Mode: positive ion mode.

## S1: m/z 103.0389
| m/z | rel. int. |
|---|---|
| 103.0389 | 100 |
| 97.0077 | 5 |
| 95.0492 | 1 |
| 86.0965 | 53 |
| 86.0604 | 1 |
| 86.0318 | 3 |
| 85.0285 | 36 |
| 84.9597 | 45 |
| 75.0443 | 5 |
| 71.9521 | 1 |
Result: Neutral losses: H2O to 85.0285. Small ions: 85.0285 C4H5O2+, 75.0443 C3H7O2+. It comes off at 7.1 min.

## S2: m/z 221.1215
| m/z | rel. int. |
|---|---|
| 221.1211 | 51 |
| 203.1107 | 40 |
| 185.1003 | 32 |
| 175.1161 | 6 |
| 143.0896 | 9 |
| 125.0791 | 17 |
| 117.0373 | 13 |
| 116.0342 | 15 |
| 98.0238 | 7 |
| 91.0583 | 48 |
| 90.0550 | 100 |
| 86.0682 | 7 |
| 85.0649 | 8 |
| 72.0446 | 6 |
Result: Composition C9H18NO5+; not identified further. What was isolated is the M+1 isotope of that ion. It comes off at 7.1 min.

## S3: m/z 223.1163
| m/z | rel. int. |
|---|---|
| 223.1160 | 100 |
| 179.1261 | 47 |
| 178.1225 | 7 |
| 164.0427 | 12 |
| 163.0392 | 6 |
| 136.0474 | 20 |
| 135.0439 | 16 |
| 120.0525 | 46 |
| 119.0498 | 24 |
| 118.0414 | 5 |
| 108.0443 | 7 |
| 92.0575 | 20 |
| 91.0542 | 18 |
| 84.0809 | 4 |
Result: Composition C12H16NO3+; not identified further. What was isolated is the M+1 isotope of that ion. It comes off at 7.2 min.

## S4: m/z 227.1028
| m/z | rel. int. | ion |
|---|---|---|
| 227.1029 | 7 | precursor |
| 209.0920 | 76 | C10H13N2O3+ |
| 208.9438 | 2 |  |
| 203.9385 | 5 |  |
| 181.0971 | 58 | C9H13N2O2+ |
| 153.1384 | 1 |  |
| 129.1021 | 1 |  |
| 125.0711 | 4 |  |
| 116.0705 | 1 |  |
| 110.0711 | 1 |  |
| 86.0965 | 4 | C5H12N+ |
| 84.0807 | 3 |  |
| 84.0444 | 29 | C4H6NO+ |
| 70.0654 | 100 | C4H8N+ |
Result: [M+H]+ of C10H14N2O4; a weak lead is Cyclo(Pro-Glu), O=C(O)CCC1NC(=O)C2CCCN2C1=O or something close to it. Confidence 0.63. It comes off at 7.2 min.
Structure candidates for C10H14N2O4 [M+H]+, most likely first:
  Cyclo(Pro-Glu), O=C(O)CCC1NC(=O)C2CCCN2C1=O, p=63%
  CC(C(=O)O)N1CC(=O)N2CCCC2C1=O, p=4%
  something else, p=33%

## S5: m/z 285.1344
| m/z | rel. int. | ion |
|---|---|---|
| 285.1342 | 100 | precursor |
| 268.1078 | 9 | C15H14N3O2+ |
| 257.1395 | 14 | C14H17N4O+ |
| 212.1184 | 30 | C13H14N3+ |
| 166.0612 | 15 | C7H8N3O2+ |
| 129.1022 | 4 |  |
| 120.0808 | 29 | C8H10N+ |
| 115.0864 | 4 |  |
| 110.0713 | 95 | C5H8N3+ |
| 86.0965 | 9 | C5H12N+ |
| 84.0809 | 9 | C5H10N+ |
| 83.0605 | 8 | C4H7N2+ |
| 82.0527 | 10 |  |
| 70.0654 | 18 | C4H8N+ |
Result: [M+H]+ of C15H16N4O2; a weak lead is CYCLO(-HIS-PHE), O=C1NC(Cc2cnc[nH]2)C(=O)NC1Cc1ccccc1 or something close to it. Confidence 0.66. It comes off at 7.3 min.
Structure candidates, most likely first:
  CYCLO(-HIS-PHE), O=C1NC(Cc2cnc[nH]2)C(=O)NC1Cc1ccccc1 as [M+H]+, p=66%
  Phe-his, NC(Cc1ccccc1)C(=O)NC(Cc1cnc[nH]1)C(=O)O as [M+H-H2O]+, p=5%
  something else, p=29%

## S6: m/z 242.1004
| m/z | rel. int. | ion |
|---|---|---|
| 242.1002 | 100 | precursor |
| 224.0896 | 9 | C9H15NNaO4+ |
| 194.0814 | 3 |  |
| 153.0492 | 8 |  |
| 143.1180 | 6 |  |
| 129.1023 | 36 |  |
| 116.0706 | 5 | C5H10NO2+ |
| 112.0368 | 7 | C3H7NNaO2+ |
| 110.0714 | 13 |  |
| 86.0965 | 31 | C5H12N+ |
| 84.0809 | 31 | C5H10N+ |
| 84.0445 | 3 | C4H6NO+ |
| 72.0811 | 10 | C4H10N+ |
| 70.0655 | 44 | C4H8N+ |
Result: Tentatively pantothenic acid, CC(C)(CO)C(O)C(=O)NCCC(=O)O (C9H17NO5, [M+Na]+). Confidence 0.62. It comes off at 7.3 min.
Structure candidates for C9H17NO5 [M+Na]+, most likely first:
  pantothenic acid, CC(C)(CO)C(O)C(=O)NCCC(=O)O, p=62%
  something else, p=38%

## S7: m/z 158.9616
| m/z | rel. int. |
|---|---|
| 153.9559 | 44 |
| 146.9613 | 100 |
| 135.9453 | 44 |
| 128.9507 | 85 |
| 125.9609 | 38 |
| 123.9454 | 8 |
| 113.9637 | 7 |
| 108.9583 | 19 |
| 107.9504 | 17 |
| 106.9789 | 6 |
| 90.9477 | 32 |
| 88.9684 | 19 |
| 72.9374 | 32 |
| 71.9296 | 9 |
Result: Reads as inorganic or metal-containing ion. Confidence 0.80. It comes off at 7.3 min.

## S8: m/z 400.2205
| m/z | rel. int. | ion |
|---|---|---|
| 285.1555 | 14 | C12H21N4O4+ |
| 173.0921 | 84 | C7H13N2O3+ |
| 129.1022 | 19 | C6H13N2O+ |
| 127.0865 | 13 | C6H11N2O+ |
| 116.0706 | 100 | C5H10NO2+ |
| 115.0866 | 10 | C5H11N2O+ |
| 110.0713 | 27 | C5H8N3+ |
| 101.0709 | 12 | C4H9N2O+ |
| 86.0965 | 24 | C5H12N+ |
| 86.0601 | 26 | C4H8NO+ |
| 84.0808 | 22 | C5H10N+ |
| 84.0444 | 10 | C4H6NO+ |
| 72.0811 | 94 | C4H10N+ |
| 70.0654 | 89 | C4H8N+ |
Result: C17H30N5O6+; most likely C17H29N5O6 as [M+H]+. No structure assigned. Confidence 0.89. It comes off at 7.3 min.

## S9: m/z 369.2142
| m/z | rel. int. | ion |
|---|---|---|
| 369.2156 | 13 | precursor |
| 254.1480 | 7 |  |
| 197.1283 | 18 | C10H17N2O2+ |
| 173.0921 | 33 | C7H13N2O3+ |
| 169.1335 | 37 | C9H17N2O+ |
| 129.1022 | 9 | C6H13N2O+ |
| 116.0706 | 30 | C5H10NO2+ |
| 110.0712 | 12 | C5H8N3+ |
| 86.0965 | 12 | C5H12N+ |
| 86.0601 | 12 | C4H8NO+ |
| 84.0808 | 16 | C5H10N+ |
| 84.0445 | 8 | C4H6NO+ |
| 72.0811 | 11 | C4H10N+ |
| 70.0654 | 100 | C4H8N+ |
Result: [M+H]+ of C17H28N4O5; probably Pro-Val-Gly-Pro, CC(C)C(NC(=O)C1CCCN1)C(=O)NCC(=O)N1CCCC1C(=O)O or a near isomer. Confidence 0.71. It comes off at 7.3 min.
Structure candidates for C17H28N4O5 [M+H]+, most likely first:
  Pro-Val-Gly-Pro, CC(C)C(NC(=O)C1CCCN1)C(=O)NCC(=O)N1CCCC1C(=O)O, p=71%
  something else, p=29%

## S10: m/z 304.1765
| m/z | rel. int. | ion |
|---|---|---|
| 304.1754 | 100 | precursor |
| 287.1494 | 15 | C15H19N4O2+ |
| 245.1285 | 96 | C14H17N2O2+ |
| 217.1336 | 37 | C13H17N2O+ |
| 201.1231 | 27 |  |
| 129.1021 | 12 | C6H13N2O+ |
| 127.0864 | 12 | C6H11N2O+ |
| 120.0808 | 28 | C8H10N+ |
| 116.0706 | 13 | C5H10NO2+ |
| 110.0713 | 15 | C5H8N3+ |
| 98.0600 | 24 | C5H8NO+ |
| 86.0965 | 53 | C5H12N+ |
| 84.0808 | 26 | C5H10N+ |
| 70.0654 | 63 | C4H8N+ |
Result: [M+H]+ of C15H21N5O2; a weak lead is N=C(N)NCCCC1NC(=O)C(Cc2ccccc2)NC1=O or something close to it. Confidence 0.52. It comes off at 7.4 min.
Structure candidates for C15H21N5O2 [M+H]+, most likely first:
  N=C(N)NCCCC1NC(=O)C(Cc2ccccc2)NC1=O, p=52%
  CC1(CCNC(=N)N)NC(=O)C(Cc2ccccc2)NC1=O (in silico), p=3%
  something else, p=45%

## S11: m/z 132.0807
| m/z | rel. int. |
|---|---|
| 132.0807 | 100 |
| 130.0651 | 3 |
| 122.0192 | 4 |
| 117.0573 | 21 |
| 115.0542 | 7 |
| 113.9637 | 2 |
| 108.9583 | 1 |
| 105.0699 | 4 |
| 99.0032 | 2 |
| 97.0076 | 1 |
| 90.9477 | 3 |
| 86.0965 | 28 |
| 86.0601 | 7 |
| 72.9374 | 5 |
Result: Composition C9H10N+; not identified further. It comes off at 7.5 min.

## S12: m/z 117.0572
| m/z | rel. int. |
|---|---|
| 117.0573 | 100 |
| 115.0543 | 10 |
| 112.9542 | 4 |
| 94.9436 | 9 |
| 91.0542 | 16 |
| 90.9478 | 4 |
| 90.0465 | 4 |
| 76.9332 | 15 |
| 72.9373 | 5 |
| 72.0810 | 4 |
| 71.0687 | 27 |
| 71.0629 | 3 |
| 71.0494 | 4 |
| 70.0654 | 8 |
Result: Neutral losses: HCN to 90.0465. It comes off at 7.5 min.

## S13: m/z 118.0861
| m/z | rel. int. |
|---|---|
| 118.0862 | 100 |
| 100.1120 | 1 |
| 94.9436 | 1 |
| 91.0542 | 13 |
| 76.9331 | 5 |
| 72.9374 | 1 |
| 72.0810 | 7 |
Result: Tentative composition C5H12NO2+. A better scan would help confirm this. It comes off at 7.5 min.

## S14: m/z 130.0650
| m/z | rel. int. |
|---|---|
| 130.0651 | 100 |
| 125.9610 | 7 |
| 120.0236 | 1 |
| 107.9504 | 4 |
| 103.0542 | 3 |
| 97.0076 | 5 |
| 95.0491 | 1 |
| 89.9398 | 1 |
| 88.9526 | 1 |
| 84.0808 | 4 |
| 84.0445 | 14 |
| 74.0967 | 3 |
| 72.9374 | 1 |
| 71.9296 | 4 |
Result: Composition C9H8N+; not identified further. A better scan would help confirm this. It comes off at 7.5 min.

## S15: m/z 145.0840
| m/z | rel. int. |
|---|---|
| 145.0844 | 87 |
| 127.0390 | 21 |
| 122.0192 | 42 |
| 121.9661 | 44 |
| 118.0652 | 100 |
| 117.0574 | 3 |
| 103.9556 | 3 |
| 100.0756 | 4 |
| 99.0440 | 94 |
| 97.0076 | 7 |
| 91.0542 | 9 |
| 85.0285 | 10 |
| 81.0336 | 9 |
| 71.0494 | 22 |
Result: Tentative composition C10H10N+. What was isolated is the M+1 isotope of that ion. It comes off at 7.5 min.

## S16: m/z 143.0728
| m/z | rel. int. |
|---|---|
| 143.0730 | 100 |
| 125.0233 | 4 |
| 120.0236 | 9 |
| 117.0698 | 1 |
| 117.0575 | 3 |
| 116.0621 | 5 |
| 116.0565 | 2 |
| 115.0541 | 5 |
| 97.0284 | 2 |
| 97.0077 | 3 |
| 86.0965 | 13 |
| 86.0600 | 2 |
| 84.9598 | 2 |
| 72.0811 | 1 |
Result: Neutral losses: HCN to 116.0621. Small ions: 115.0541 C9H7+. It comes off at 7.5 min.

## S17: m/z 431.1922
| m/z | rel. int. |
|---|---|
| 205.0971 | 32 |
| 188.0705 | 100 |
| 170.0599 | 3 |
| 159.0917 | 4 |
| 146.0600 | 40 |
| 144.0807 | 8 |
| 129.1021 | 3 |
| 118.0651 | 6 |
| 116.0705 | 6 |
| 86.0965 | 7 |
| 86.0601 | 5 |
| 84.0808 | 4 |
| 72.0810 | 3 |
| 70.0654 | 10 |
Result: Ranked ion formulas (unconfirmed): C21H27N4O6+ (score 0.60, explains 100%). Top candidate: [M+H]+ of C21H26N4O6. If C21H27N4O6+: peaks explained: 205.0971 C11H13N2O2+, 188.0705 C11H10NO2+, 159.0917 C10H11N2+, 146.0600 C9H8NO+, 144.0807 C10H10N+, 118.0651 C8H8N+, 116.0705 C5H10NO2+, 86.0965 C5H12N+, 86.0601 C4H8NO+, 84.0808 C5H10N+, 70.0654 C4H8N+. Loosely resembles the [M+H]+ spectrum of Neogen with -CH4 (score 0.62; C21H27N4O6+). It comes off at 7.6 min.

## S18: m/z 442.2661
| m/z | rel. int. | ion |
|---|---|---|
| 442.2672 | 6 | precursor |
| 367.2341 | 7 | C18H31N4O4+ |
| 339.2391 | 14 | C17H31N4O3+ |
| 329.1818 | 13 | C14H25N4O5+ |
| 272.1602 | 38 | C12H22N3O4+ |
| 254.1498 | 10 | C12H20N3O3+ |
| 226.1550 | 6 | C11H20N3O2+ |
| 197.1284 | 17 | C10H17N2O2+ |
| 169.1335 | 48 | C9H17N2O+ |
| 155.0815 | 32 | C7H11N2O2+ |
| 127.0866 | 30 | C6H11N2O+ |
| 86.0965 | 17 | C5H12N+ |
| 72.0810 | 12 | C4H10N+ |
| 70.0654 | 100 | C4H8N+ |
Result: [M+H]+ of C20H35N5O6; a weak lead is CCC(C)C(N)C(=O)N1CCCC1C(=O)NCC(=O)NC(C(=O)NCC(=O)O)C(C)C or something close to it. Class: Polypeptides. Confidence 0.51. It comes off at 7.7 min.

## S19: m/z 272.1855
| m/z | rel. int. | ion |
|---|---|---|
| 272.1855 | 100 | precursor |
| 226.1561 | 7 |  |
| 169.0760 | 6 |  |
| 140.1432 | 9 | C9H18N+ |
| 129.1024 | 6 |  |
| 123.1168 | 29 | C9H15+ |
| 120.0809 | 5 | C8H10N+ |
| 116.0706 | 6 | C5H10NO2+ |
| 115.0390 | 8 | C5H7O3+ |
| 86.0965 | 15 | C5H12N+ |
| 84.0809 | 17 | C5H10N+ |
| 81.0700 | 16 | C6H9+ |
| 72.0811 | 5 | C4H10N+ |
| 70.0654 | 18 | C4H8N+ |
Result: Tentatively CC1(C)CC(OC(=O)CCCC(=O)O)CC(C)(C)N1 (C14H25NO4, [M+H]+). Confidence 0.62. It comes off at 7.8 min.
Structure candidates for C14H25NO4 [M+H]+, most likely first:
  CC1(C)CC(OC(=O)CCCC(=O)O)CC(C)(C)N1, p=62%
  CC(CC(=O)OC1CC(C)(C)NC(C)(C)C1)C(=O)O, p=4%
  COC(=O)CCC(=O)OC1CC(C)(C)NC(C)(C)C1, p=3%
  something else, p=31%

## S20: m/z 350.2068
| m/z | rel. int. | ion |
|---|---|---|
| 243.1465 | 4 |  |
| 202.1074 | 7 | C9H16NO4+ |
| 192.0478 | 16 |  |
| 174.0550 | 17 | C10H8NO2+ |
| 164.0529 | 7 |  |
| 160.0428 | 19 |  |
| 145.0496 | 4 |  |
| 123.1167 | 3 |  |
| 118.0651 | 8 | C8H8N+ |
| 114.0372 | 9 |  |
| 114.0009 | 13 |  |
| 106.0651 | 100 | C7H8N+ |
| 79.0544 | 6 | C6H7+ |
| 70.0655 | 8 | C4H8N+ |
Result: C18H28N3O4+; most likely C18H27N3O4 as [M+H]+. No structure assigned. A better scan would help confirm this. Confidence 0.82. It comes off at 7.9 min.
Structure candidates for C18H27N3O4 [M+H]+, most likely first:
  Phe-Ile-Ala, CCC(C)C(NC(=O)C(N)Cc1ccccc1)C(=O)NC(C)C(=O)O, p=5%
  Leu-Phe-Ala, CC(C)CC(N)C(=O)NC(Cc1ccccc1)C(=O)NC(C)C(=O)O, p=5%
  Ile-Phe-Ala, CCC(C)C(N)C(=O)NC(Cc1ccccc1)C(=O)NC(C)C(=O)O, p=3%
  something else, p=87%

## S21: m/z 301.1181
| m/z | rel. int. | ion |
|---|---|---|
| 301.1190 | 77 | precursor |
| 283.1072 | 100 | C16H15N2O3+ |
| 265.0967 | 7 | C16H13N2O2+ |
| 247.0862 | 8 | C16H11N2O+ |
| 239.0814 | 17 | C14H11N2O2+ |
| 235.0867 | 7 | C15H11N2O+ |
| 211.0866 | 32 | C13H11N2O+ |
| 185.0709 | 16 | C11H9N2O+ |
| 142.1227 | 12 |  |
| 129.1022 | 13 |  |
| 120.0574 | 6 |  |
| 86.0965 | 7 |  |
| 84.0809 | 14 | C5H10N+ |
| 72.0810 | 21 | C4H10N+ |
Result: Tentatively 3,4,5-trihydroxy-1-(9H-pyrido[3,4-b]indol-1-yl)pentan-1-one, O=C(CC(O)C(O)CO)c1nccc2c1[nH]c1ccccc12 (C16H16N2O4, [M+H]+). Class: Harmala alkaloids. Confidence 0.59. It comes off at 8.0 min.
Structure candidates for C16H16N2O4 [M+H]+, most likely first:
  3,4,5-trihydroxy-1-(9H-pyrido[3,4-b]indol-1-yl)pentan-1-one, O=C(CC(O)C(O)CO)c1nccc2c1[nH]c1ccccc12, p=59%
  3,4,5-trihydroxy-2-(9H-pyrido[3,4-b]indol-1-yl)pentanal, O=CC(c1nccc2c1[nH]c1ccccc12)C(O)C(O)CO, p=3%
  something else, p=38%

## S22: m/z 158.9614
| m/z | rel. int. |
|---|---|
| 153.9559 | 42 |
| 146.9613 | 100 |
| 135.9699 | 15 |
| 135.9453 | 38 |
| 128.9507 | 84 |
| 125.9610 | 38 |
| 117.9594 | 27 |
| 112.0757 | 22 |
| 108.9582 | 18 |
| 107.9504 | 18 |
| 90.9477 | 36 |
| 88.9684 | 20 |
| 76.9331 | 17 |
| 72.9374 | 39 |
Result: Reads as inorganic or metal-containing ion. Confidence 0.80. It comes off at 8.0 min.

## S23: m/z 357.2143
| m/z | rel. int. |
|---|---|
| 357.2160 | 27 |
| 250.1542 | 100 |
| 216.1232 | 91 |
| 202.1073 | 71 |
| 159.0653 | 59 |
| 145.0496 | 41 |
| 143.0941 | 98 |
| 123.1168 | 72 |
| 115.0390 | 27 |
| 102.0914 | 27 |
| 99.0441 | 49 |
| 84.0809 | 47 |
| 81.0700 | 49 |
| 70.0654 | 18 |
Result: Small ions: 145.0496 C6H9O4+, 123.1168 C9H15+, 115.0390 C5H7O3+, 102.0914 C5H12NO+, 99.0441 C5H7O2+, 84.0809 C5H10N+, 81.0700 C6H9+, 70.0654 C4H8N+. It comes off at 8.1 min.

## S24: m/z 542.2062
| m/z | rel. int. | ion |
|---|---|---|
| 333.0900 | 14 |  |
| 279.1123 | 6 |  |
| 201.0658 | 11 |  |
| 193.0971 | 43 | C10H13N2O2+ |
| 191.0814 | 7 | C10H11N2O2+ |
| 176.0706 | 11 | C10H10NO2+ |
| 173.0710 | 8 | C10H9N2O+ |
| 163.0866 | 7 | C9H11N2O+ |
| 160.0427 | 15 | C6H10NO2S+ |
| 148.0756 | 23 | C9H10NO+ |
| 146.0600 | 6 | C9H8NO+ |
| 118.0650 | 6 | C8H8N+ |
| 106.0651 | 100 | C7H8N+ |
| 91.0542 | 8 | C7H7+ |
Result: C26H32N5O6S+; most likely C26H31N5O6S as [M+H]+. No structure assigned. Confidence 0.74. It comes off at 8.1 min.

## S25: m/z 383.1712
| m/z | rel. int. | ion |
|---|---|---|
| 279.1123 | 9 | C17H15N2O2+ |
| 251.1177 | 5 | C16H15N2O+ |
| 222.0914 | 7 | C15H12NO+ |
| 194.0963 | 5 | C14H12N+ |
| 193.0971 | 24 | C10H13N2O2+ |
| 191.0814 | 6 | C10H11N2O2+ |
| 176.0706 | 9 | C10H10NO2+ |
| 163.0866 | 7 | C9H11N2O+ |
| 148.0756 | 21 | C9H10NO+ |
| 146.0600 | 4 | C9H8NO+ |
| 120.0807 | 4 |  |
| 118.0650 | 8 | C8H8N+ |
| 106.0651 | 100 | C7H8N+ |
| 91.0542 | 8 | C7H7+ |
Result: C20H23N4O4+; most likely C20H22N4O4 as [M+H]+. No structure assigned. Confidence 0.86. It comes off at 8.1 min.

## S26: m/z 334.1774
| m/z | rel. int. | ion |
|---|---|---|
| 334.1772 | 15 | precursor |
| 201.0652 | 1 |  |
| 146.0726 | 3 |  |
| 123.1167 | 15 | C9H15+ |
| 120.0574 | 100 | C5H11ClN+ |
| 115.0390 | 4 | C5H7O3+ |
| 106.0650 | 2 |  |
| 95.0854 | 1 |  |
| 87.0263 | 1 |  |
| 86.0965 | 1 |  |
| 84.0808 | 2 |  |
| 81.0700 | 8 | C6H9+ |
| 80.0263 | 3 |  |
| 70.0654 | 2 |  |
Result: C16H29ClNO4+; most likely C16H28ClNO4 as [M+H]+. No structure assigned. Confidence 0.77. It comes off at 8.2 min.
Structure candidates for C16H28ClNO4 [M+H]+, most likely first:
  CC1(C)CC(OC(=O)CCCC(=O)O)CC(C)(C)N1CCCl (in silico), p=14%
  something else, p=86%

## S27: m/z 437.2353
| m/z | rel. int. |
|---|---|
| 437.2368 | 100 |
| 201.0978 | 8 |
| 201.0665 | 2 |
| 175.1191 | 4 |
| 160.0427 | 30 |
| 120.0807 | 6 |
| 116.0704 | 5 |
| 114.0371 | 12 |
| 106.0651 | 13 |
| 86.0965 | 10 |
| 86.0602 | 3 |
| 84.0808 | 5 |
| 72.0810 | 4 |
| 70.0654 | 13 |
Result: Small ions: 120.0807 C8H10N+, 116.0704 C5H10NO2+, 106.0651 C7H8N+, 86.0965 C5H12N+, 86.0602 C4H8NO+, 84.0808 C5H10N+, 72.0810 C4H10N+, 70.0654 C4H8N+. It comes off at 8.2 min.

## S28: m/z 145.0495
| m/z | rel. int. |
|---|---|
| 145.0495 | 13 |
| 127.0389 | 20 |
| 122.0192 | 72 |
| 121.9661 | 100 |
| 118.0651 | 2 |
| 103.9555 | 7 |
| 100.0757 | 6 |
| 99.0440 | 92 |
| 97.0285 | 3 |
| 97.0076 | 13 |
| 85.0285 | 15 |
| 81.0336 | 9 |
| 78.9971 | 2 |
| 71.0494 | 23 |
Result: Composition C6H9O4+; not identified further. Some main peaks are unassigned, so the spectrum may be mixed. It comes off at 8.2 min.

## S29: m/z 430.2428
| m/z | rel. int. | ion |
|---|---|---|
| 430.2458 | 42 | precursor |
| 260.1607 | 8 |  |
| 216.1232 | 100 | C10H18NO4+ |
| 171.1129 | 12 |  |
| 159.0652 | 38 | C7H11O4+ |
| 143.1180 | 18 |  |
| 123.1167 | 31 | C9H15+ |
| 115.0389 | 23 | C5H7O3+ |
| 102.0914 | 15 | C5H12NO+ |
| 99.0440 | 22 | C5H7O2+ |
| 86.0965 | 77 | C5H12N+ |
| 84.0808 | 21 | C5H10N+ |
| 81.0700 | 23 | C6H9+ |
| 70.0654 | 14 | C4H8N+ |
Result: Tentative composition C21H36NO8+. Confidence 0.58. It comes off at 8.3 min.
Structure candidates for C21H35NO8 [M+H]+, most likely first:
  CC1(C)CC(OC(=O)CCCC(=O)O)CC(C)(C)N1CCOC(=O)CCCC(=O)O (in silico), p=14%
  something else, p=86%

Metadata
Source: Penicillium
Mass spectrometer: Q Exactive
Preparation in this study: Extraction with methanol-water (1:1), amitriptyline internal standard, Scherzo column, Q Exactive, positive electrospray ionization.
Run details: extract: methanol-water (1:1); method: Scherzo column, positive ESI, Q Exactive; material: fungal Filtrate
Dataset: Tomato Endophyte Positive Mode
Tags: Tomato, Endophyte
